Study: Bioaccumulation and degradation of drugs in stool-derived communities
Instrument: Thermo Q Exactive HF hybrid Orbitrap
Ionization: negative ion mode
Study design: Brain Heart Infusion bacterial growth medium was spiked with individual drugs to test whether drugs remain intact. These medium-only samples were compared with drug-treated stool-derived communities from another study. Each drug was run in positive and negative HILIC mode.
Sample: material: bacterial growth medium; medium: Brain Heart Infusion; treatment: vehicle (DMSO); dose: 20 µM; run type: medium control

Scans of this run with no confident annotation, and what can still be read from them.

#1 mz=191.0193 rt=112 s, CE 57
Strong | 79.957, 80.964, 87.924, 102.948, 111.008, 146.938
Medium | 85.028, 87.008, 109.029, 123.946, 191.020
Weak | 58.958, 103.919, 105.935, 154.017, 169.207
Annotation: Composition C6H7O7-; not identified further. Some main peaks are unassigned, so the spectrum may be mixed. The spectrum may be mixed.

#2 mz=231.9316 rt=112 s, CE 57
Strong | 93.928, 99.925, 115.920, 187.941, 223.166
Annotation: Reads as inorganic or metal-containing ion. Estimated probability 0.65.

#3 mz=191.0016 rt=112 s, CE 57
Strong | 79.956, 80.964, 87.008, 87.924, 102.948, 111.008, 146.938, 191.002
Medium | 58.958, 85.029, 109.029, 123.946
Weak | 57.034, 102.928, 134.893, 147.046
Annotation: Ion formula probably C6H7O5S-. Estimated probability 0.80. The spectrum may be mixed.
Peak assignments: 80.964 HO3S-; 85.029 C4H5O2-; 87.008 C3H3O3-; 109.029 C6H5O2- (H2O3S lost); 111.008 C5H3O3- (CH4O2S lost); 191.002 C6H7O5S- precursor

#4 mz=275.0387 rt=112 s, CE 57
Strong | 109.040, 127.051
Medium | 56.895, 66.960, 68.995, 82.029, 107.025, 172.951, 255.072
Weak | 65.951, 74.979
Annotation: Composition C8H10F3O7-; not identified further. This ion alone may not settle the call. Some main peaks are unassigned, so the spectrum may be mixed. The spectrum may be mixed.

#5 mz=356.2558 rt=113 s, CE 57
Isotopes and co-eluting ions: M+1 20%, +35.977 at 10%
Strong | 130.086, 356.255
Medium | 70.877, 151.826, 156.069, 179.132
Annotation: Likely formula C18H35N3O4 ([M-H]-, ion C18H34N3O4-). This scan alone may not settle the call. Estimated probability 0.92.
Peak assignments: 130.086 C6H12NO2-; 356.255 C18H34N3O4- precursor

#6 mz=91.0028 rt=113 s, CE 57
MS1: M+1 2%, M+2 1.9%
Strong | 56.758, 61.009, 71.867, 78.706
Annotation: Reads as inorganic or metal-containing ion. This scan alone may not settle the call. Estimated probability 0.74.

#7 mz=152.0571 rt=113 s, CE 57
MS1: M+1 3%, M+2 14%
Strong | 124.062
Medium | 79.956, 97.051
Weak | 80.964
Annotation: Ion formula probably C5H6N5O-. Estimated probability 0.60.

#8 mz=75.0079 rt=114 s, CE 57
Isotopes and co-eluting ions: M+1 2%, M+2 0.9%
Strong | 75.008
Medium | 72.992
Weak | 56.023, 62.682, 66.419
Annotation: Composition C2H3O3-; not identified further. This scan alone may not settle the call.

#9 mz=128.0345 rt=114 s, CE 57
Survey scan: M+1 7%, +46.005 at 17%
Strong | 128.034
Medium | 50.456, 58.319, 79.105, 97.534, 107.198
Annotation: Composition C5H6NO3-; not identified further. This scan alone may not settle the call.

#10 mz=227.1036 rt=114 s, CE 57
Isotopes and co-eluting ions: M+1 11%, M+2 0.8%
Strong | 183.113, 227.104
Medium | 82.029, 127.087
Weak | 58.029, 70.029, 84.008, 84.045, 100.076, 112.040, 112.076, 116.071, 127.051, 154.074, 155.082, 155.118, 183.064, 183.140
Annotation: [M-H]- of C10H16N2O4; probably Pyroglutamylvaline, CC(C)C(NC(=O)C1CCC(=O)N1)C(=O)O or a near isomer. Likely class: Carboxylic acids and derivatives. Estimated probability 0.85.
Ranked candidates for C10H16N2O4 [M-H]-: 0.85 Pyroglutamylvaline, CC(C)C(NC(=O)C1CCC(=O)N1)C(=O)O; 0.04 2-[(5-oxopyrrolidine-2-carbonyl)amino]pentanoic acid, CCCC(NC(=O)C1CCC(=O)N1)C(=O)O; 0.11 none of these
Peak assignments: 70.029 C3H4NO-; 82.029 C4H4NO-; 112.040 C5H6NO2-; 116.071 C5H10NO2-; 127.087 C6H11N2O-; 183.113 C9H15N2O2- (CO2 lost); 227.104 C10H15N2O4- precursor

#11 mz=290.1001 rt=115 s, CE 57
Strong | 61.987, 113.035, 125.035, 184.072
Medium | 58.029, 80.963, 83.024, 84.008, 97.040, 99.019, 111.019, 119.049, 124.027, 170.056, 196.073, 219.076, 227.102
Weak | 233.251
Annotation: Candidate ion formulas, none certain: C10H16N3O7- (90% of fragment height). The spectrum may be mixed.

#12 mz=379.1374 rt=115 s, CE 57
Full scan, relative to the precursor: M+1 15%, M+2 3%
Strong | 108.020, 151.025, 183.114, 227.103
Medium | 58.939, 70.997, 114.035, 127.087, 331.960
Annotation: Candidate ion formulas, none certain: C14H23N2O10- (80% of fragment height).

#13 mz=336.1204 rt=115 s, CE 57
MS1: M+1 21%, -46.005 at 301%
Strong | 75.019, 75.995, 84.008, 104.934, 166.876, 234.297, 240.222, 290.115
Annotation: Ion formula probably C15H18N3O6-. This scan alone may not settle the call. Estimated probability 0.70.
Peak assignments: 84.008 C3H2NO2-; 290.115 C14H16N3O4- (CH2O2 lost)

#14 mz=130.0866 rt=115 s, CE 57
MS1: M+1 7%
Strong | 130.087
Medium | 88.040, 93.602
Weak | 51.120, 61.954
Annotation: Composition C6H12NO2-; not identified further. This scan alone may not settle the call.

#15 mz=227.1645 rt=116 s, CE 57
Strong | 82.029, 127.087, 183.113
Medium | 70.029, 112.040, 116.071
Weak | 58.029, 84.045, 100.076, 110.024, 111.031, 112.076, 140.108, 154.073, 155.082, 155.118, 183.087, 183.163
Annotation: No annotation. The spectrum may be mixed.

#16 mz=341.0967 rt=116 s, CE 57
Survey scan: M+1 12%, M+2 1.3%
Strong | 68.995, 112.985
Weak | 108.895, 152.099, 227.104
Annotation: [M+CF3COO]- of C10H16N2O4; a weak lead is Pyroglutamylvaline, CC(C)C(NC(=O)C1CCC(=O)N1)C(=O)O or something close to it. Likely class: Carboxylic acids and derivatives. This ion alone may not settle the call. Estimated probability 0.57.
Peak assignments: 68.995 CF3-; 112.985 C2F3O2-

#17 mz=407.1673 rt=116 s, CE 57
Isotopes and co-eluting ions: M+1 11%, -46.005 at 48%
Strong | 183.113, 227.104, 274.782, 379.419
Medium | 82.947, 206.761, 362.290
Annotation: Precursor loses C6H12O6 to 227.104. Candidate ion formulas, none certain: C16H27N2O10- (42% of fragment height).

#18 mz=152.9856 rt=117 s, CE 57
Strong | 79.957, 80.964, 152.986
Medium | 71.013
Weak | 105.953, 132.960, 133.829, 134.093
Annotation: [M-H]- of C3H6O5S; best candidate, uncertain: 3-Sulfopropanoic acid, O=C(O)CCS(=O)(=O)O. Likely class: Organic sulfonic acids and derivatives. Estimated probability 0.58.
Ranked candidates for C3H6O5S [M-H]-: 0.58 3-Sulfopropanoic acid, O=C(O)CCS(=O)(=O)O; 0.05 3-hydroxy-2-oxopropane-1-sulfonic acid, O=C(CO)CS(=O)(=O)O; 0.37 none of these
Peak assignments: 71.013 C3H3O2- (H2O3S lost); 80.964 HO3S- (C3H4O2 lost); 152.986 C3H5O5S- precursor

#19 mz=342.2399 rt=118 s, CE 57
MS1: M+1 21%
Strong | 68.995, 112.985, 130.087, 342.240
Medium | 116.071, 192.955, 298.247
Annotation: Likely formula C17H33N3O4 ([M-H]-, ion C17H32N3O4-).

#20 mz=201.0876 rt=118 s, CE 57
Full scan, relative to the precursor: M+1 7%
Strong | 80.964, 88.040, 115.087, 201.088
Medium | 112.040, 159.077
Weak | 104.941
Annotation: [M-H]- of C8H14N2O4; probably 2-[[(2S)-2-acetamidopropanoyl]amino]propanoic acid, CC(=O)NC(C)C(=O)NC(C)C(=O)O or a near isomer. Likely class: Carboxylic acids and derivatives. Estimated probability 0.77.
Ranked candidates for C8H14N2O4 [M-H]-: 0.77 2-[[(2S)-2-acetamidopropanoyl]amino]propanoic acid, CC(=O)NC(C)C(=O)NC(C)C(=O)O; 0.23 none of these
Peak assignments: 88.040 C3H6NO2-; 112.040 C5H6NO2- (C3H7NO2 lost); 115.087 C5H11N2O- (C3H2O3 lost); 159.077 C6H11N2O3- (C2H2O lost); 201.088 C8H13N2O4- precursor

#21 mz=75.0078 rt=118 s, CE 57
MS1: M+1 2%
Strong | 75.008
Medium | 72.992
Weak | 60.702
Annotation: Composition C2H3O3-; not identified further. This scan alone may not settle the call.

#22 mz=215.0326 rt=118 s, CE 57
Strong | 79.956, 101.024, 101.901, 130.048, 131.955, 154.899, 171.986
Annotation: Reads as inorganic or metal-containing ion. Estimated probability 0.65.

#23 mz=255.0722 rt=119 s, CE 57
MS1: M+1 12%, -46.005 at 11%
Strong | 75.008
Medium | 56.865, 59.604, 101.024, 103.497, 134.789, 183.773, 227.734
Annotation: Ion formula probably C8H15O9-. Estimated probability 0.63.
Peak assignments: 75.008 C2H3O3-; 101.024 C4H5O3-

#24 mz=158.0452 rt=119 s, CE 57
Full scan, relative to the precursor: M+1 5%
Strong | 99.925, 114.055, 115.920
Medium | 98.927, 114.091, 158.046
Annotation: Likely formula C6H9NO4 ([M-H]-, ion C6H8NO4-).

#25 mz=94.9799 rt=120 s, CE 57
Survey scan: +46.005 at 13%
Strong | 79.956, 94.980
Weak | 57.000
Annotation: Likely formula CH4O3S ([M-H]-, ion CH3O3S-). This scan alone may not settle the call. Estimated probability 0.84.
Ranked candidates for CH4O3S [M-H]-: 0.19 Methanesulfonic acid, CS(=O)(=O)O; 0.05 methanesulfinoperoxoic acid, CS(=O)OO; 0.76 none of these
